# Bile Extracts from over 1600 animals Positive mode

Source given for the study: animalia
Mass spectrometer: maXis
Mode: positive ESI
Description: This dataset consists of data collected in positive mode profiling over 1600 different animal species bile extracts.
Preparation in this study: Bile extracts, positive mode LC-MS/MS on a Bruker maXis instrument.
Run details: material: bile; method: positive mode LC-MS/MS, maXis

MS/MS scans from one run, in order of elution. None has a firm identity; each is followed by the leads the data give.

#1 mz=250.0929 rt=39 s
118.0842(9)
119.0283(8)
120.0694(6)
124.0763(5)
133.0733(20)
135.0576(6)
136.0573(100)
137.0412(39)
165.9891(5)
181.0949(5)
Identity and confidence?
Tentative composition C10H12N5O3+. This ion alone may not settle the call. Some main peaks are unassigned, so the spectrum may be mixed.

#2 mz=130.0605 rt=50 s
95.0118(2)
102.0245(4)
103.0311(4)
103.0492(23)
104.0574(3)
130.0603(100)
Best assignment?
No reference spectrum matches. Tentative formulas, best first: C4H8N3O2+ (66% of fragment height). Losses from the precursor: HCN to 103.0492. Small ions: 103.0492 C3H7N2O2+.

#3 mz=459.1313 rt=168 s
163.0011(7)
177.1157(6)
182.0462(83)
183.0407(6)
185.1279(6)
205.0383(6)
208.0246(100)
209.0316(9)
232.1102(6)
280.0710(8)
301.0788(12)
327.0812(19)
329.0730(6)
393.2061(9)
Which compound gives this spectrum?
Likely CSc1nc(NC(=O)NC(C(=O)O)C(C)O)c2ncn(C3OC(CO)C(O)C3O)c2n1 (C16H22N6O8S, [M+H]+). Likely class: Purine nucleosides.
Peaks: 232.1102 = C9H18N3O2S+; 185.1279 = C9H17N2O2+; 177.1157 = C6H17N4S+
Candidates for C16H22N6O8S [M+H]+, with the chance of each: CSc1nc(NC(=O)NC(C(=O)O)C(C)O)c2ncn(C3OC(CO)C(O)C3O)c2n1 (0.71); other (0.29)

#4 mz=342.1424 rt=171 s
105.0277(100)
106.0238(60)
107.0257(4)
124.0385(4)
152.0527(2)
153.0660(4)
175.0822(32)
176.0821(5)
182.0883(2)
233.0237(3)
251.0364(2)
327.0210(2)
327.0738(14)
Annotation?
Ion C18H20N3O4+, likely [M+H]+ of C18H19N3O4; structure open. Likely class: Carboxylic acids and derivatives. A better scan would help confirm this.
Peaks: 176.0821 = C9H10N3O+; 124.0385 = C6H6NO2+; 105.0277 = C2H5N2O3+
Candidates for C18H19N3O4 [M+H]+, with the chance of each: O=C(NCCCC(NC(=O)c1cccnc1)C(=O)O)c1ccccc1 (in silico) (0.12); O=C(NCCCC(NC(=O)c1ccccc1)C(=O)O)c1cccnc1 (in silico) (0.10); other (0.78)

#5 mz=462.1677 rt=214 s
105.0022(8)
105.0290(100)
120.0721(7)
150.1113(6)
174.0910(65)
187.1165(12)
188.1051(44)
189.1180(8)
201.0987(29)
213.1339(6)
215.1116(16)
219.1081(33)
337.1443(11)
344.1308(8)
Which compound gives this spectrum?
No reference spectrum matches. Tentative formulas, best first: C22H28N3O6S+ (96% of fragment height). Small ions: 150.1113 C6H16NO3+.

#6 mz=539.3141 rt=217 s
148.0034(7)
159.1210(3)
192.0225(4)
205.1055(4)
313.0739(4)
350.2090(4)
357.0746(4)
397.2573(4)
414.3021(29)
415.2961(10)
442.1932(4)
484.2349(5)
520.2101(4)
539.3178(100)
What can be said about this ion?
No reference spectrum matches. Tentative formulas, best first: C28H47N2O6S+ (77% of fragment height).

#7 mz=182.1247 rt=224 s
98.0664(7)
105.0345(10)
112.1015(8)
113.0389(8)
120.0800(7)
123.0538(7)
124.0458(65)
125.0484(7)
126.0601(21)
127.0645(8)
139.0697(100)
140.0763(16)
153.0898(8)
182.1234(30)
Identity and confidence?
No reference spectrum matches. No formula scored well.

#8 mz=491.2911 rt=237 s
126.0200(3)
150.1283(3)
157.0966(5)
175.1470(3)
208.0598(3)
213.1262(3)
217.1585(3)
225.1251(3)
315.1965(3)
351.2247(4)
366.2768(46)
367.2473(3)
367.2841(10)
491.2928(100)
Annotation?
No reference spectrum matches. Tentative formulas, best first: C27H43N2O4S+ (100% of fragment height). Small ions: 150.1283 C10H16N+.

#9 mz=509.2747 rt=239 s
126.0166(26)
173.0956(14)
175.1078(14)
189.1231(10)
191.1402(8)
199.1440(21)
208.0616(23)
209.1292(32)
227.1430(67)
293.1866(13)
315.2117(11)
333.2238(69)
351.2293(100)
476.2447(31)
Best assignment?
Tentative composition C27H41O9+.
Peaks: 351.2293 = C24H31O2+; 315.2117 = C24H27+; 227.1430 = C16H19O+; 173.0956 = C12H13O+

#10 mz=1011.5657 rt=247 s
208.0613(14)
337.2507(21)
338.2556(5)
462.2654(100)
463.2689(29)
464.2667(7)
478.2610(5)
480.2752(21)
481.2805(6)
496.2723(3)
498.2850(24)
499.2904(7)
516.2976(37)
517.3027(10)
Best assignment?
Tentative composition C54H84NaO16+. This ion alone may not settle the call.

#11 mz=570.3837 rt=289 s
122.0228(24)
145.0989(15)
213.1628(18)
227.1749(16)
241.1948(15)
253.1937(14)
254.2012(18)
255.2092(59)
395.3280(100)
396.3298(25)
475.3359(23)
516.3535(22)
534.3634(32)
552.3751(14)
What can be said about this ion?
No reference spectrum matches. No formula scored well. Losses from the precursor: H2O to 552.3751, 2 H2O to 534.3634, 3 H2O to 516.3535.

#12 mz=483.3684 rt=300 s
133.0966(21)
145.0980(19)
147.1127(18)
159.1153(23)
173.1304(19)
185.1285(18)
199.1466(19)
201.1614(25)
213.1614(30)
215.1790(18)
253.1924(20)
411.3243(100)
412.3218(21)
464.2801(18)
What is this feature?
Tentative composition C28H51O6+.

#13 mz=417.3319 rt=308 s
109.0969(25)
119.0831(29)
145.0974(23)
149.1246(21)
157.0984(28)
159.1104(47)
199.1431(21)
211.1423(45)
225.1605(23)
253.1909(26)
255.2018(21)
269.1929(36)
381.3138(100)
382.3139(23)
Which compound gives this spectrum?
Composition C27H45O3+; not identified further. A better scan would help confirm this. Some main peaks are unassigned, so the spectrum may be mixed.

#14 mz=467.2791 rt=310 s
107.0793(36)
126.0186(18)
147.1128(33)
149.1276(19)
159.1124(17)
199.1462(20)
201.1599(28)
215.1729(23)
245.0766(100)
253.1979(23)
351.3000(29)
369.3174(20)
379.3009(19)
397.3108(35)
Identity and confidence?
Composition C26H43O5S+; not identified further. A better scan would help confirm this. Some main peaks are unassigned, so the spectrum may be mixed.

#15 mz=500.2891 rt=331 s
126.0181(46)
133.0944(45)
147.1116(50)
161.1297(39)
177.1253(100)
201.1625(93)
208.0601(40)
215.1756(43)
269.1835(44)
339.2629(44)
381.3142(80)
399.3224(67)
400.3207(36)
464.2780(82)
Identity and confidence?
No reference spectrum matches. No formula scored well. Small ions: 147.1116 C6H15N2O2+.

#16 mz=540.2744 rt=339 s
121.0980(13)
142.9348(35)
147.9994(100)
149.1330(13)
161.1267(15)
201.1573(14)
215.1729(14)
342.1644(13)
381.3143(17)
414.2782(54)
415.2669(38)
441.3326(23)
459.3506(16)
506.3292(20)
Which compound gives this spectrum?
Tentative composition C26H45NNaO7S+. The selected precursor is its M+2 isotope peak.

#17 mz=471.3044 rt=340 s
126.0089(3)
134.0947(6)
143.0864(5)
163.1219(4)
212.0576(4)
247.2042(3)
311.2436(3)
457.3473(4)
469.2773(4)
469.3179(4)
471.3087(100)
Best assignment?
Ion C27H44NaO5+, likely [M+Na]+ of C27H44O5; structure open. A better scan would help confirm this.
Peaks: 471.3087 = C27H44NaO5+ precursor; 143.0864 = C11H11+

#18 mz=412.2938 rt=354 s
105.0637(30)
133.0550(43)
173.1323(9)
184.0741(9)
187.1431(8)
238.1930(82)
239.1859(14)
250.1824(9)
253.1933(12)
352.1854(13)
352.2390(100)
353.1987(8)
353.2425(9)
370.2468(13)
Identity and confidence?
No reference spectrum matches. No formula scored well. Losses from the precursor: C3H6 to 370.2468.

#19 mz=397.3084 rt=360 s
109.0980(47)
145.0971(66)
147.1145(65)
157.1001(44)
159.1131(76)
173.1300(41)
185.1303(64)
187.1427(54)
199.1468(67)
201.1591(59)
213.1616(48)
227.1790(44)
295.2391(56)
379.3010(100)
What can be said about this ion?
Composition C27H41O2+; not identified further. Some main peaks are unassigned, so the spectrum may be mixed.

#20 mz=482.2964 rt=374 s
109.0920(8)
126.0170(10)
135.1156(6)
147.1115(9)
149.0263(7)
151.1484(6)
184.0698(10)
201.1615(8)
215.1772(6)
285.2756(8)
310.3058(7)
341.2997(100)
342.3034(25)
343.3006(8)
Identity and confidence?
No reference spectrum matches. No formula scored well. Small ions: 151.1484 C11H19+, 147.1115 C6H15N2O2+.

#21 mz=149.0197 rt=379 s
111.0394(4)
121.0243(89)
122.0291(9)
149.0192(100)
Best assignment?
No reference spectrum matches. Tentative formulas, best first: C3H5N2O5+ (63% of fragment height). Losses from the precursor: CO to 121.0243.

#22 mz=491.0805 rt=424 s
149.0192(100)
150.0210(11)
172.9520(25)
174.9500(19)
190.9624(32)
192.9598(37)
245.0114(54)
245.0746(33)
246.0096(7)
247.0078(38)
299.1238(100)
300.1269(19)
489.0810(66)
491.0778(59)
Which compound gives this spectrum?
Ion C23H24Cl2NaO6+, likely [M+Na]+ of C23H24Cl2O6; structure open. The selected precursor is its M+2 isotope peak.

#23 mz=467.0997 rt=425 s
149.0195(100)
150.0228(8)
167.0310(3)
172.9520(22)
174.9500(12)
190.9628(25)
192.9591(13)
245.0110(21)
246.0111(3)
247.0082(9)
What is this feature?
Composition C23H25Cl2O6+; not identified further. This ion alone may not settle the call. Some main peaks are unassigned, so the spectrum may be mixed.

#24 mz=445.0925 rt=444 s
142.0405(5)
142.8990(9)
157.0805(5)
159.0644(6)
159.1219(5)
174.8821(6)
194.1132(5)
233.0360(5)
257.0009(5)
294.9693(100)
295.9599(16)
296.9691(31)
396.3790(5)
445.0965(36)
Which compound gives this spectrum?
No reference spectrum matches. Tentative formulas, best first: C17H21N2O10S+ (74% of fragment height).

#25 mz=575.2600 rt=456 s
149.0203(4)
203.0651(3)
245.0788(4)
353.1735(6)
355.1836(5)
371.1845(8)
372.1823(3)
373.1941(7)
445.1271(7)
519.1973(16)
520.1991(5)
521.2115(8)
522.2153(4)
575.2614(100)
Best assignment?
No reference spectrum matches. No formula scored well. Losses from the precursor: C4H8 to 519.1973, C8H13NO5 to 372.1823.

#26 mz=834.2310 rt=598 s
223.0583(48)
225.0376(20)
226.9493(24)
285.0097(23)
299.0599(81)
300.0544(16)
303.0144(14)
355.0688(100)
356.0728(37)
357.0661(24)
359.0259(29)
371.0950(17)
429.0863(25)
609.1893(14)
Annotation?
Likely siloxane background ion.

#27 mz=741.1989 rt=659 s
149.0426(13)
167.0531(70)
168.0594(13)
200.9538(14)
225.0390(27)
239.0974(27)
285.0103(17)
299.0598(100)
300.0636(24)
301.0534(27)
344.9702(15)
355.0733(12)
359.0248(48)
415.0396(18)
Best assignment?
Likely siloxane background ion.

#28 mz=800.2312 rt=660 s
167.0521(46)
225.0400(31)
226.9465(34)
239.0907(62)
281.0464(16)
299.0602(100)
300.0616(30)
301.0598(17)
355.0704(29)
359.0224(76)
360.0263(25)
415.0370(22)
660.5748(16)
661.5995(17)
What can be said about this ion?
Likely siloxane background ion.

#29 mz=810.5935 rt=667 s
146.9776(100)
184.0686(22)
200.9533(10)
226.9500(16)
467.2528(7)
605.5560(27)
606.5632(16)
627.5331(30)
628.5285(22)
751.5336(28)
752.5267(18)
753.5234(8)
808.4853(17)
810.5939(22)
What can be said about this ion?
Composition C44H86NNaO8P+; not identified further.
